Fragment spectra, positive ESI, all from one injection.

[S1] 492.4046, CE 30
strong (>30%): 102.1275 [C6H16N+]
weak (<5%): 60.0808 88.1119 103.1310 103.8924
ID: Best ion formula, uncertain: C30H54NO4+. RT 1288 s.

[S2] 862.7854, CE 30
strong (>30%): 95.0855 [C7H11+] 563.5389 [C37H71O3+] 565.5566 575.5027 [C37H67O4+] 576.5071 577.5336 589.5239
medium (5-30%): 97.1012 [C7H13+] 99.1170 [C7H15+] 109.1013 [C8H13+] 111.1170 [C8H15+] 113.1328 [C8H17+] 121.1013 [C9H13+] 123.1171 [C9H15+] 135.1171 [C10H15+] 137.1322 [C10H17+] 149.1331 [C11H17+] 233.2254 [C17H29+] 251.2368 [C17H31O+] 549.4933 591.5710 [C39H75O3+] 603.5406
ID: Composition C54H104NO6+; not identified further. Likely class: Glycerolipids. The spectrum may be mixed. RT 1289 s.

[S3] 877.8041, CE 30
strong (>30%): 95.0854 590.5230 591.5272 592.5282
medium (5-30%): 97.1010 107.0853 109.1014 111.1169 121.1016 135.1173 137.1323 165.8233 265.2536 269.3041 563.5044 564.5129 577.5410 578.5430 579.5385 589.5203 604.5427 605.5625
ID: Composition C55H106NO6+; not identified further. What was isolated is the M+1 isotope of that ion. RT 1289 s.

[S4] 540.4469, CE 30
strong (>30%): 89.0594 133.0859 327.2014 [C14H31O8+]
medium (5-30%): 177.1126 190.0152
ID: Tentatively CCCCCCCCCCCCCCOCCOCCOCCOCCOCCOCCOCCO or a related isomer (C28H58O8, [M+NH4]+). Likely class: Organooxygen compounds. RT 1289 s.
Candidates for C28H58O8 [M+NH4]+, with the chance of each: CCCCCCCCCCCCCCOCCOCCOCCOCCOCCOCCOCCO 0.60; none of these 0.40

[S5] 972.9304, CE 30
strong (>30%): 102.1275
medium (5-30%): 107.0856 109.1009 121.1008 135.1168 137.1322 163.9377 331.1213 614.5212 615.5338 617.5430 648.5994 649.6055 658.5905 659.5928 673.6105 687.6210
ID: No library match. No confident formula. Low-mass fragments fit 137.1322 C10H17+, 135.1168 C10H15+, 121.1008 C9H13+, 109.1009 C8H13+, 107.0856 C8H11+, 102.1275 C6H16N+. The spectrum may be mixed. RT 1289 s.

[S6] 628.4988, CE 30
strong (>30%): 89.0596 [C4H9O2+] 133.0859 [C6H13O3+]
medium (5-30%): 177.1123 [C8H17O4+] 396.6921
ID: Tentatively CCCCCCCCCCCCCCOCCOCCOCCOCCOCCOCCOCCOCCOCCO or a related isomer (C32H66O10, [M+NH4]+). Likely class: Organooxygen compounds. RT 1290 s.
Candidates for C32H66O10 [M+NH4]+, with the chance of each: CCCCCCCCCCCCCCOCCOCCOCCOCCOCCOCCOCCOCCOCCO 0.65; none of these 0.35

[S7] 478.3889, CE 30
strong (>30%): 88.1119 [C5H14N+]
ID: Composition C29H52NO4+; not identified further. Likely class: Steroids and steroid derivatives. A better scan would help confirm this. RT 1290 s.

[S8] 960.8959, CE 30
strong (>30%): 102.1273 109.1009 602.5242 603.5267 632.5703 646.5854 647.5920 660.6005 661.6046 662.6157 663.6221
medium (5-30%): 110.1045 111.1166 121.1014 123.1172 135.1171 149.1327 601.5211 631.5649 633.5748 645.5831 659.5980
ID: Composition C61H118NO6+; not identified further. RT 1290 s.

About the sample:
MS platform: Thermo Orbitrap ID-X Tribrid
Method: positive mode lipidomics, C18
Run type: pooled QC
Sample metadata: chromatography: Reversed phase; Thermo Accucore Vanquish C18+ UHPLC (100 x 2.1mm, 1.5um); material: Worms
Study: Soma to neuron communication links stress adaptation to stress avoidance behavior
